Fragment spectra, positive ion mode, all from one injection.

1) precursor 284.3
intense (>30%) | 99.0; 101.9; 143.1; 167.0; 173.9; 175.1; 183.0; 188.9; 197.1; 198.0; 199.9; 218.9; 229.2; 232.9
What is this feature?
Tentative composition C18H38NO+. RT 198 s.

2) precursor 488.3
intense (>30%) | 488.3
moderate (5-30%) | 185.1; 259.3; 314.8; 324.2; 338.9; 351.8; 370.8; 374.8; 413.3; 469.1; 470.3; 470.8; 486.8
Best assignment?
Tentative composition C26H43NNaO6+. This ion alone may not settle the call. RT 270 s.

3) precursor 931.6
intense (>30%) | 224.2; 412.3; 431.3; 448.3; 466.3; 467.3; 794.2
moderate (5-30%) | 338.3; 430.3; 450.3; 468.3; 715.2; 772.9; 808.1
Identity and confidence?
Tentative composition C52H87N2O12+. A better scan would help confirm this. Estimated probability 0.81. RT 306 s.

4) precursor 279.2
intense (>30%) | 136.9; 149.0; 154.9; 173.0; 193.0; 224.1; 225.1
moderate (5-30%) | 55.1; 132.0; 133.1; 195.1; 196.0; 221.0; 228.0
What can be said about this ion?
Tentative composition C16H23O4+. RT 396 s.

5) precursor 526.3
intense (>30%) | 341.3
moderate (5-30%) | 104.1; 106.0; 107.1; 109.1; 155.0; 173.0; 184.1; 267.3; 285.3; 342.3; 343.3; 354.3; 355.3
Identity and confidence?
Tentatively the lipid LPS 18:0 (C24H48NO9P, [M+H]+). Estimated probability 0.52. RT 421 s.

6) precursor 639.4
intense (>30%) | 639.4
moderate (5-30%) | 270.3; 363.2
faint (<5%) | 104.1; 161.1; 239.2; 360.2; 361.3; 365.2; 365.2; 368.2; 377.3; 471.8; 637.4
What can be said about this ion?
Tentative composition C33H60NaO10+. This ion alone may not settle the call. RT 426 s.

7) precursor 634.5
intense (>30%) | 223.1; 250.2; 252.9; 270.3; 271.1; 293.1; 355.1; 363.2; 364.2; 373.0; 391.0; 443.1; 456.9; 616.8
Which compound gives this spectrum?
Tentative composition C33H64NO10+. A better scan would help confirm this. RT 429 s.

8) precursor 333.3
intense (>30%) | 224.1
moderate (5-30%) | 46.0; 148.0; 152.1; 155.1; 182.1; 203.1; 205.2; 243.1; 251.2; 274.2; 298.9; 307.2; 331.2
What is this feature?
Tentative composition C20H38NaO2+. This ion alone may not settle the call. RT 470 s.

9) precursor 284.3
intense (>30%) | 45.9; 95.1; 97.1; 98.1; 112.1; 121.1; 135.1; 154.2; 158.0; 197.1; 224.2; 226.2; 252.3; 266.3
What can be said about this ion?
Tentative composition C18H38NO+. RT 559 s.

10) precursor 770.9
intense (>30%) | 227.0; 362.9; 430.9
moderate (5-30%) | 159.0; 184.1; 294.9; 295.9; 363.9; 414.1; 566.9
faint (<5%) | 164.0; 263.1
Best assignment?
Probably not a sample metabolite as such: salt cluster ion, C11H7O18F6Na10+. A better scan would help confirm this. Estimated probability 0.88. RT 792 s.

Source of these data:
Listed for the study as a whole: Acropora, Porites
Mass spectrometer: maXis
Sample: transect sample: C; material: coral or algae tissue disc; extract: 70% methanol; method: maXis qTOF positive mode; setting: Starbuck island
Dataset: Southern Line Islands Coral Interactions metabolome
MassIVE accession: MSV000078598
